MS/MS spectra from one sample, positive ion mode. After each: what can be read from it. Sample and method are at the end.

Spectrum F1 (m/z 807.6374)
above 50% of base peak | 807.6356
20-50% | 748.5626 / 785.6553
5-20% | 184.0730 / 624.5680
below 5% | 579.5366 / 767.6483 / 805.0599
Likely formula C45H89N2O6P ([M+Na]+, ion C45H89N2NaO6P+). Estimated probability 0.85. tR 429 s.
Peak formulas, by exact mass: 748.5626 = C42H80NNaO6P+ (C3H9N lost); 807.6356 = precursor

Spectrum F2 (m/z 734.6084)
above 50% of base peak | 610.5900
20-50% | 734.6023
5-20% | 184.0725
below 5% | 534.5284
Tentative formulas, best first: C41H85NO7P+, score 0.51. If right, neutral C41H84NO7P, [M+H]+. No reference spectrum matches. tR 426 s.

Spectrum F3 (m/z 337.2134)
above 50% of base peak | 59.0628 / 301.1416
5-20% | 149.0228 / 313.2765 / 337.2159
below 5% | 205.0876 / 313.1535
Likely metal adduct ion. Estimated probability 0.54. tR 451 s.

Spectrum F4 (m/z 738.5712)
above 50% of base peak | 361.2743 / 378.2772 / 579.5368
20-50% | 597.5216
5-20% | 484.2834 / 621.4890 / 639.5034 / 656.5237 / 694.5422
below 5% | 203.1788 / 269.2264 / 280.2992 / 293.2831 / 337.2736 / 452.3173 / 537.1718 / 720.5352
Tentative formulas, best first: C46H76NO6+, score 0.13. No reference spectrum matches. tR 413 s.

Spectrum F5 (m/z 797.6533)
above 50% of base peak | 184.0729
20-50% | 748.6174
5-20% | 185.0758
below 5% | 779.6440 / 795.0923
Best ion formula, uncertain: C46H90N2O6P+. Class: Sphingolipids. Estimated probability 0.81. tR 418 s.
Peak formulas, by exact mass: 184.0729 = C5H15NO4P+

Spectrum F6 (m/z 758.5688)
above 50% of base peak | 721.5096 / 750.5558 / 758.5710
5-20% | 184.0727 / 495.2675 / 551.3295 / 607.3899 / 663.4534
Best ion formula, uncertain: C42H81NO8P+. Much of the strong signal is not assigned to this ion. tR 454 s.

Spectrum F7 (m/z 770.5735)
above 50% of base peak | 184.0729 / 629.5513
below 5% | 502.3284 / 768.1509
Best ion formula, uncertain: C43H81NO8P+. Class: Glycerophospholipids. Estimated probability 0.86. tR 428 s.
Peak formulas, by exact mass: 184.0729 = C5H15NO4P+; 629.5513 = C41H73O4+ (C2H8NO4P lost)

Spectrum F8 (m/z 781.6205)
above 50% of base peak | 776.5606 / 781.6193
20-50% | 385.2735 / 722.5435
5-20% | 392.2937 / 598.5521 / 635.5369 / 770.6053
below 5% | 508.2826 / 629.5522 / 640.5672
Best ion formula, uncertain: C43H87N2NaO6P+. tR 428 s.

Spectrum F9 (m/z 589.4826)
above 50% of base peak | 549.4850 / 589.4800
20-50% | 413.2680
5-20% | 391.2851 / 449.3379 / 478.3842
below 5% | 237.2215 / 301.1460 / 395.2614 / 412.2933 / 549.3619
Best ion formula, uncertain: C35H66NaO5+. Class: Glycerolipids. Estimated probability 0.70. tR 449 s.

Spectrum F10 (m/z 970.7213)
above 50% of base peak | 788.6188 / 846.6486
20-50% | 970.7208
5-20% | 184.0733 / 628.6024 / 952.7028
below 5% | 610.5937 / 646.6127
Probably Hex2Cer 42:3;O2, C54H99NO13, as [M+H]+. Estimated probability 0.77. tR 435 s.
Peak formulas, by exact mass: 184.0733 = C9H12O4+•; 628.6024 = C42H78NO2+; 788.6188 = C44H86NO10+ (C10H14O3 lost); 952.7028 = C54H98NO12+ (H2O lost); 970.7208 = precursor

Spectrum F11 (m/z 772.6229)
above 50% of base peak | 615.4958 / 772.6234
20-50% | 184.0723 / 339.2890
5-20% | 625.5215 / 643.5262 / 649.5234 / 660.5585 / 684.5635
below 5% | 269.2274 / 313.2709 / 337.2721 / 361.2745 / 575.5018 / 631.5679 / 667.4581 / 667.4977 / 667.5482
Probably PC O-36:2, C44H86NO7P, as [M+H]+. Estimated probability 0.74. tR 452 s.
Peak formulas, by exact mass: 184.0723 = C5H15NO4P+; 337.2721 = C21H37O3+; 339.2890 = C21H39O3+; 575.5018 = C37H67O4+ (C7H20NO3P lost); 625.5215 = C41H69O4+ (C3H18NO3P lost); 631.5679 = C41H75O4+ (C3H12NO3P lost); 772.6234 = precursor

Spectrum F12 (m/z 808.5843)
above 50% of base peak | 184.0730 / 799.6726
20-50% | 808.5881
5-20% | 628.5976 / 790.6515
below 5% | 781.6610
Best ion formula, uncertain: C44H84NNaO8P+. tR 450 s.

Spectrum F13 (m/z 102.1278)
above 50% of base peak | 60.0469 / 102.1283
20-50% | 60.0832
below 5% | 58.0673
Best ion formula, uncertain: C6H16N+. tR 448 s.

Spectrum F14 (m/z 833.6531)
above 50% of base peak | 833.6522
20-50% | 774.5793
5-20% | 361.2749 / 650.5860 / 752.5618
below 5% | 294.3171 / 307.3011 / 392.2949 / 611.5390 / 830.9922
A weak lead: SM 42:3;O2, C47H91N2O6P, [M+Na]+. Estimated probability 0.51. tR 434 s.
Peak formulas, by exact mass: 392.2949 = C27H38NO+; 774.5793 = C44H82NNaO6P+ (C3H9N lost); 833.6522 = precursor

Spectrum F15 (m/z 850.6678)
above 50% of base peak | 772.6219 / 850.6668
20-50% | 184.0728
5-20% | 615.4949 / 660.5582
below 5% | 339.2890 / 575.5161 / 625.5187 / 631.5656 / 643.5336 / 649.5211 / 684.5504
Best ion formula, uncertain: C50H93NO7P+. This scan alone may not settle the call. Estimated probability 0.72. tR 452 s.
Peak formulas, by exact mass: 184.0728 = C5H15NO4P+; 339.2890 = C21H39O3+; 772.6219 = C44H87NO7P+ (C6H6 lost); 850.6668 = precursor

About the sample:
Method: QTOF positive mode
Run type: pooled QC
Title: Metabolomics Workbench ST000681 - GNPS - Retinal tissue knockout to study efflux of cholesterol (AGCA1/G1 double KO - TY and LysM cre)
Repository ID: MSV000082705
